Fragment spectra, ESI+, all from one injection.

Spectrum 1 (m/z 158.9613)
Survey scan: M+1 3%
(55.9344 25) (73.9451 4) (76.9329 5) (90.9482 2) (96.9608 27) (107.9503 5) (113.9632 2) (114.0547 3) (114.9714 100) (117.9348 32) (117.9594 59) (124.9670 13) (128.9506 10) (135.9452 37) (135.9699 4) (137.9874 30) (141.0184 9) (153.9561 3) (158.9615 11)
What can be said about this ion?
Reads as inorganic or metal-containing ion. Elutes at 4.2 min. Collision energy 30.

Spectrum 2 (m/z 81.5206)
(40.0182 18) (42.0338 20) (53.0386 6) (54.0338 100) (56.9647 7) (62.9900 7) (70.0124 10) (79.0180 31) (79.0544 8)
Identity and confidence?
No formula scored well. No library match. Elutes at 4.2 min. Collision energy 30.

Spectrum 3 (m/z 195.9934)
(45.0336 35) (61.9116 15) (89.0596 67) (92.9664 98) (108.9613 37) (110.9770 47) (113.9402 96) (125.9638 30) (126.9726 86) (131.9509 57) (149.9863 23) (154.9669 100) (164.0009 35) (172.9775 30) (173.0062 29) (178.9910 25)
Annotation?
Reads as inorganic or metal-containing ion. Elutes at 4.2 min. Collision energy 30.

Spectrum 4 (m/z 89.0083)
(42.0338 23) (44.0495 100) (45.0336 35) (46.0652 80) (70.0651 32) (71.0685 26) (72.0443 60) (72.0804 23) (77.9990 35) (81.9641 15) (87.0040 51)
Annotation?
No formula scored well. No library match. The spectrum may be mixed. Elutes at 4.2 min. Collision energy 30.

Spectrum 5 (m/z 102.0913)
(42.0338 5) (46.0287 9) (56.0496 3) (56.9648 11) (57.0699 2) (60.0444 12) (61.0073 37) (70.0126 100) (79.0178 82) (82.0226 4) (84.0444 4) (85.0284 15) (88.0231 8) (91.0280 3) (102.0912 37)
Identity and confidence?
Tentative composition C5H12NO+. Some main peaks are unassigned, so the spectrum may be mixed. The spectrum may be mixed. Elutes at 4.2 min. Collision energy 30.

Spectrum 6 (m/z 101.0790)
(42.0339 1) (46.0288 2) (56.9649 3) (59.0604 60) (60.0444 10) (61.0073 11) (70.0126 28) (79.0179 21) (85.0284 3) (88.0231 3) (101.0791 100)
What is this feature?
No formula scored well. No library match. The spectrum may be mixed. Elutes at 4.2 min. Collision energy 30.

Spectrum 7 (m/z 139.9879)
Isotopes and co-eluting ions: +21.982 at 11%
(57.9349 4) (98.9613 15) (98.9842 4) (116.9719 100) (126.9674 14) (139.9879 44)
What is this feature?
Reads as inorganic or metal-containing ion. Elutes at 4.2 min. Collision energy 30.

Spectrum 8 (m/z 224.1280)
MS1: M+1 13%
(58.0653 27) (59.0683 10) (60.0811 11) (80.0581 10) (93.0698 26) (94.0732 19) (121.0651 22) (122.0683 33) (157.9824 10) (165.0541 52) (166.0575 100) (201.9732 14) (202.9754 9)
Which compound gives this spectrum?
Tentative composition C12H18NO3+. Some main peaks are unassigned, so the spectrum may be mixed. Elutes at 4.2 min. Collision energy 30.

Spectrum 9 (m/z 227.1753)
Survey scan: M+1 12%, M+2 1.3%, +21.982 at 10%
(83.0856 3) (86.0964 6)(C5H12N+) (100.1120 100)(C6H14N+) (209.1647 29)(C12H21N2O+) (227.1755 39)(C12H23N2O2+ (precursor))
Best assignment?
Tentatively 1,8-diazacyclotetradecane-2,7-dione, O=C1CCCCC(=O)NCCCCCCN1 (C12H22N2O2, [M+H]+). Elutes at 4.2 min. Collision energy 30.
Candidates for C12H22N2O2 [M+H]+, with the chance of each: 1,8-diazacyclotetradecane-2,7-dione, O=C1CCCCC(=O)NCCCCCCN1, p=53% | none of these, p=47%

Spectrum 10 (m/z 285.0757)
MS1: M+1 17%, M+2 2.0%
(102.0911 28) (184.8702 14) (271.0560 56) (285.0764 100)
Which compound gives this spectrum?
Tentative composition C16H13O5+. Elutes at 4.2 min. Collision energy 30.

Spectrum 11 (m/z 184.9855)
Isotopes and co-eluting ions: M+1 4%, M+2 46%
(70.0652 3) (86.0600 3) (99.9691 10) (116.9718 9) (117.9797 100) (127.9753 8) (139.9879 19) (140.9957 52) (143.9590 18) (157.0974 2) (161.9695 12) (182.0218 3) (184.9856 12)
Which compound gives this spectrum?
Reads as inorganic or metal-containing ion. Elutes at 4.2 min. Collision energy 30.

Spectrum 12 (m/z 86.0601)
(44.0495 7)(C2H6N+) (58.0653 2)(C3H8N+) (68.0494 1)(C4H6N+) (69.0335 2)(C4H5O+) (69.0699 8) (86.0601 100)(C4H8NO+ (precursor))
Annotation?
Ion C4H8NO+, likely [M+H]+ of C4H7NO; structure open. The spectrum may be mixed. Elutes at 4.2 min. Collision energy 30.

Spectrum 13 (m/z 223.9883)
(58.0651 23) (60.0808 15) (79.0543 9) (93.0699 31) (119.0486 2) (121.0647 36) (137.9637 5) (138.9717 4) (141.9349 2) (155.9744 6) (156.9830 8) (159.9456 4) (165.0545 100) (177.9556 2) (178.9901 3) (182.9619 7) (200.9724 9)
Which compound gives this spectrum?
No formula scored well. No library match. The spectrum may be mixed. Elutes at 4.2 min. Collision energy 30.

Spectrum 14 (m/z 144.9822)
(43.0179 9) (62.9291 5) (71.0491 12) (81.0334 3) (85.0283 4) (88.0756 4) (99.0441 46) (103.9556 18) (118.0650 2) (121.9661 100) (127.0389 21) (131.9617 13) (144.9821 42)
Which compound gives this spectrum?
Reads as inorganic or metal-containing ion. The spectrum may be mixed. Elutes at 4.2 min. Collision energy 30.

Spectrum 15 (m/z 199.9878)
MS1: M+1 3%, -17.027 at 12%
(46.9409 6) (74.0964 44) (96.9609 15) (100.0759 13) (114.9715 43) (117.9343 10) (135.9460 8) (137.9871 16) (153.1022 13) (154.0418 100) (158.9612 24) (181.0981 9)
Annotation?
No formula scored well. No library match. Elutes at 4.2 min. Collision energy 30.

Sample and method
Organism or sample type: Lacticaseibacillus casei
Acquired on: Thermo Orbitrap Exploris 120
Sample metadata: medium: MRS; treatment: hydrogen peroxide oxidative stress; dose: 1.5 mM; genotype: evolved strain; method: positive ion mode, reversed phase; time: 2 hours; material: bacterial cells
Title: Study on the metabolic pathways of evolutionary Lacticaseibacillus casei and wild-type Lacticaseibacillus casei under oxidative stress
